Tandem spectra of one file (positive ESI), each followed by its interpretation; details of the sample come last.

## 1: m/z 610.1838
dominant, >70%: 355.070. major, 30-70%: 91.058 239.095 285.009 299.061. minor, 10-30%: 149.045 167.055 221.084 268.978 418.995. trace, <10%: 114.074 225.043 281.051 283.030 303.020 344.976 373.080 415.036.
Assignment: Reads as siloxane background ion. RT 11.9 min.

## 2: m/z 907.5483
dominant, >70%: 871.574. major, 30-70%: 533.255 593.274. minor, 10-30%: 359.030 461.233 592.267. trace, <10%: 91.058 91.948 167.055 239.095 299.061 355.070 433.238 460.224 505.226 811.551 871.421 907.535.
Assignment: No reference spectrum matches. Formula: undetermined. Mass differences fit HCl to 871.574. RT 11.9 min.

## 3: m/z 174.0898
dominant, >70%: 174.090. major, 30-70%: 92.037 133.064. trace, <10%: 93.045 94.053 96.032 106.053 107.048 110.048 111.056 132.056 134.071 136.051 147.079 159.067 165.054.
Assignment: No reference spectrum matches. Formula: undetermined. Mass differences fit HCN to 147.079. Fragments with one fitting formula: 134.071 C7H8N3+, 132.056 C7H6N3+. RT 11.9 min.

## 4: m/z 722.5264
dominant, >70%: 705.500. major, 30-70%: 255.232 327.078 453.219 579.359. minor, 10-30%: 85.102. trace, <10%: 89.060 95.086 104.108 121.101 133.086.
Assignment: Best ion formula, uncertain: C45H73NO4P+. RT 11.9 min.
Ranked candidates for C45H69O4P [M+NH4]+: tris(4-nonylphenyl) phosphate, CCCCCCCCCc1ccc(OP(=O)(Oc2ccc(CCCCCCCCC)cc2)Oc2ccc(CCCCCCCCC)cc2)cc1: 20%; tris(2-nonylphenyl) phosphate, CCCCCCCCCc1ccccc1OP(=O)(Oc1ccccc1CCCCCCCCC)Oc1ccccc1CCCCCCCCC: 5%; (3-nonylphenyl) bis(4-nonylphenyl) phosphate, CCCCCCCCCc1ccc(OP(=O)(Oc2ccc(CCCCCCCCC)cc2)Oc2cccc(CCCCCCCCC)c2)cc1: 3%; CC(C)CCCCCCc1ccc(OP(=O)(Oc2ccc(CCCCCCC(C)C)cc2)Oc2ccc(CCCCCCC(C)C)cc2)cc1 (in silico): 3%; not listed: 69%
Assigned peaks: 85.102: C6H13+; 327.078: C18H16O4P+; 453.219: C27H34O4P+; 579.359: C36H52O4P+; 705.500: C45H70O4P+ (NH3 lost)

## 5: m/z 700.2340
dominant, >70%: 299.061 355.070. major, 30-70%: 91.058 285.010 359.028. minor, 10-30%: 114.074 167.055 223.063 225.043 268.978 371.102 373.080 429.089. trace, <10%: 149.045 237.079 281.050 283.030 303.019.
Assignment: Reads as siloxane background ion. RT 11.9 min.

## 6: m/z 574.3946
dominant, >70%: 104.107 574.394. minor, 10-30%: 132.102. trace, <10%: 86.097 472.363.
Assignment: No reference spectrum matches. Tentative formulas, best first: C30H56NO9+, score 0.86. Assuming C30H56NO9+: fragments: 472.363 C26H50NO6+, 132.102 C6H14NO2+, 104.107 C5H14NO+, 86.097 C5H12N+. RT 11.9 min.

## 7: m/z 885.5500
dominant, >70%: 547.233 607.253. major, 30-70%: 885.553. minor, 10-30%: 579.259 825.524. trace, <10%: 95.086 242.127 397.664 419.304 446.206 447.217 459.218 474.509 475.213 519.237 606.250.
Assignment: Best ion formula, uncertain: C55H73N4O6+. RT 11.9 min.

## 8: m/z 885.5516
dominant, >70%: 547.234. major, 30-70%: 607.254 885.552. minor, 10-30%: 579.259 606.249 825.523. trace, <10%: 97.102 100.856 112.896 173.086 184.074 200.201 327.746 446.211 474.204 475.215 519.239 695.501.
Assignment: Tentatively Pheophytin-b, C=Cc1c(C)c2cc3nc(c4c5[nH]c(cc6nc(cc1[nH]2)C(C=O)=C6CC)c(C)c5C(=O)C4C(=O)OC)C(CCC(=O)OCC=C(C)CCCC(C)CCCC(C)CCCC(C)C)C3C or a related isomer (C55H72N4O6, [M+H]+). Likely class: Tetrapyrroles and derivatives. RT 12.0 min.
Ranked candidates for C55H72N4O6 [M+H]+: Pheophytin-b, C=Cc1c(C)c2cc3nc(c4c5[nH]c(cc6nc(cc1[nH]2)C(C=O)=C6CC)c(C)c5C(=O)C4C(=O)OC)C(CCC(=O)OCC=C(C)CCCC(C)CCCC(C)CCCC(C)C)C3C: 64%; not listed: 36%
Assigned peaks: 474.204: C27H28N3O5+; 475.215: C30H27N4O2+; 519.239: C32H31N4O3+; 547.234: C33H31N4O4+; 606.249: C35H34N4O6+•; 825.523: C54H69N2O5+ (CH4N2O lost); 885.552: precursor

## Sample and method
Source given for the study: environmental samples
MS platform: Q Exactive
Preparation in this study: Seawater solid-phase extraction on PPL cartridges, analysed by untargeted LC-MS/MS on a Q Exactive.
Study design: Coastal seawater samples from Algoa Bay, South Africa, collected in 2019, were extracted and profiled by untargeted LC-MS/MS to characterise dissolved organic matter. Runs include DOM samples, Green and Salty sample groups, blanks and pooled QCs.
Extract: PPL solid-phase extraction
Material: coastal sea water DOM
Data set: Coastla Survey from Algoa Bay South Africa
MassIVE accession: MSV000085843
